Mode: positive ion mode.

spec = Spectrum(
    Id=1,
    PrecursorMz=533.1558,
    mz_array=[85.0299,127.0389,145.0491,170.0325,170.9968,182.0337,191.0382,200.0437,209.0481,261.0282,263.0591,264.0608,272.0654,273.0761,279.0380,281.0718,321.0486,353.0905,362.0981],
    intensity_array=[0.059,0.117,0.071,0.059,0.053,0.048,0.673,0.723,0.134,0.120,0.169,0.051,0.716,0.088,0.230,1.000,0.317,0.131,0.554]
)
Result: Formula candidates: C20H29N4O11S+ 0.15. Low-mass fragments fit 127.0389 C6H7O3+. Elutes at 28 s.

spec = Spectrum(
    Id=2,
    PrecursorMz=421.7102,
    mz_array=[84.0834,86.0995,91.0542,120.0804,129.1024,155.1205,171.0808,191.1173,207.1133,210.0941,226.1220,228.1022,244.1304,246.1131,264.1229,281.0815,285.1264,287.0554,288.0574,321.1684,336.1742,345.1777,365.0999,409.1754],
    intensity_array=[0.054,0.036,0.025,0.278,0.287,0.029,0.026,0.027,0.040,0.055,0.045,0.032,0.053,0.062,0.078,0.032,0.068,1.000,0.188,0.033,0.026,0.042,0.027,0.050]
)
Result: Low-mass fragments fit 129.1024 C6H13N2O+, 120.0804 C8H10N+. Commonly read as 120.0804 (phenylalanine immonium), though other structures fit. Elutes at 189 s.

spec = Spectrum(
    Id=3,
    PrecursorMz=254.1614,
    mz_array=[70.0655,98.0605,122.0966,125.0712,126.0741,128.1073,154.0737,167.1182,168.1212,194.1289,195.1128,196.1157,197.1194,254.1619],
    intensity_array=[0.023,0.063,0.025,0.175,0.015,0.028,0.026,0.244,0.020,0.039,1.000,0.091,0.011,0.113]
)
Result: [M+H]+ of C11H19N5O2; a weak lead is Verpacamide A, NC(N)=NCCCC1NC(=O)C2CCCN2C1=O or something close to it. Confidence 0.68. Elutes at 27 s.
Fragment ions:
98.0605 C5H8NO+
125.0712 C6H9N2O+
167.1182 C9H15N2O+
195.1128 C10H15N2O2+
254.1619 C11H20N5O2+ precursor
Chance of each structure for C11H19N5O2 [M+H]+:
68% Verpacamide A, NC(N)=NCCCC1NC(=O)C2CCCN2C1=O
32% none of these

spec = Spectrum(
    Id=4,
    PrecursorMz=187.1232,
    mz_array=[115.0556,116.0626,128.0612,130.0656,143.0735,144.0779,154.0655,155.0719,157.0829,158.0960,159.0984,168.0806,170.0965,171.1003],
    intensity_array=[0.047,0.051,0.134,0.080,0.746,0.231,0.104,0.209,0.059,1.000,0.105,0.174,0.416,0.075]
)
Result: Tentatively Tetrahydroharman, CC1NCCc2c1[nH]c1ccccc21 (C12H14N2, [M+H]+). Confidence 0.63. Elutes at 180 s.
Fragment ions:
130.0656 C9H8N+
143.0735 C10H9N+•
158.0960 C11H12N+
170.0965 C12H12N+
Chance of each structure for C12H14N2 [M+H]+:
63% Tetrahydroharman, CC1NCCc2c1[nH]c1ccccc21
6% 1-methyl-2,3,4,5-tetrahydro-1H-pyrido[4,3-b]indole, CC1NCCc2[nH]c3ccccc3c21
31% none of these

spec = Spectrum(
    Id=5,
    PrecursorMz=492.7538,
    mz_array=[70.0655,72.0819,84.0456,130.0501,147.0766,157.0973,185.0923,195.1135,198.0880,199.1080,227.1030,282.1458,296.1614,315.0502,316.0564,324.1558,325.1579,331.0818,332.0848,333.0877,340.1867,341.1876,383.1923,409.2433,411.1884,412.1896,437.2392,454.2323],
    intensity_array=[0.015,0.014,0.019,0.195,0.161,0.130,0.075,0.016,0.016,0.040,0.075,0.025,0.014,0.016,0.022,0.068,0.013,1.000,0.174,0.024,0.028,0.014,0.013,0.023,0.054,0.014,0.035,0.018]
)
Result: Low-mass fragments fit 157.0973 C7H13N2O2+, 147.0766 C5H11N2O3+, 130.0501 C5H8NO3+. Elutes at 200 s.

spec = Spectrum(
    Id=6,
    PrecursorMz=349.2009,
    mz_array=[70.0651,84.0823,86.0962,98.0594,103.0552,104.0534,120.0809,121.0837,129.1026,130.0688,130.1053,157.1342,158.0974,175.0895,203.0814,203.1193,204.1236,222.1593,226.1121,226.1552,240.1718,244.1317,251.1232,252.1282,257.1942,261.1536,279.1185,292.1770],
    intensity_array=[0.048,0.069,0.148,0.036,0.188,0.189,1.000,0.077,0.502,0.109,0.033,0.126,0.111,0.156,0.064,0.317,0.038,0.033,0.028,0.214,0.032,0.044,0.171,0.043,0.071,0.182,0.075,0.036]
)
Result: Low-mass fragments fit 157.1342 C8H17N2O+, 129.1026 C6H13N2O+, 120.0809 C8H10N+, 86.0962 C5H12N+. Commonly read as 120.0809 (phenylalanine immonium), though other structures fit. Elutes at 195 s.

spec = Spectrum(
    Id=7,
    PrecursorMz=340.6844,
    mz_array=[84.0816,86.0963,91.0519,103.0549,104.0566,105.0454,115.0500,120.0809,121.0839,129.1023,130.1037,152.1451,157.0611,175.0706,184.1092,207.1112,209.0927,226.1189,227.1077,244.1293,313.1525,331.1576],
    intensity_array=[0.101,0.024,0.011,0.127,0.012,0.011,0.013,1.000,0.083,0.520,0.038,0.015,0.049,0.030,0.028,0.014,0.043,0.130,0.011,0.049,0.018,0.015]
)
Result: Low-mass fragments fit 129.1023 C6H13N2O+, 120.0809 C8H10N+, 103.0549 C8H7+. Commonly read as 120.0809 (phenylalanine immonium), though other structures fit. Elutes at 190 s.

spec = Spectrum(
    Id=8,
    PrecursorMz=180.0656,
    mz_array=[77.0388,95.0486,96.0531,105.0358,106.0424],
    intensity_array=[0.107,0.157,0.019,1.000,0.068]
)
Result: Ion formula C9H10NO3+; adduct and structure open. A better scan would help confirm this. Much of the strong signal is not assigned to this ion. Elutes at 87 s.

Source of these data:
Source given for the study: food fermentation metagenome
MS platform: maXis
Preparation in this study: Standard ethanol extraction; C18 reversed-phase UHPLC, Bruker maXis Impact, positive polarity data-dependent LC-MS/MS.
Run details: method: maXis Impact, C18 RP-UHPLC, positive mode LC-MS/MS; material: Yogurt_fruit_variety_whole_milk; extract: ethanol; food description: blueberry yogurt (GMO free Yoplait); dose: 14 uL injection
Title: GFOP - Food - Plate4 fermented
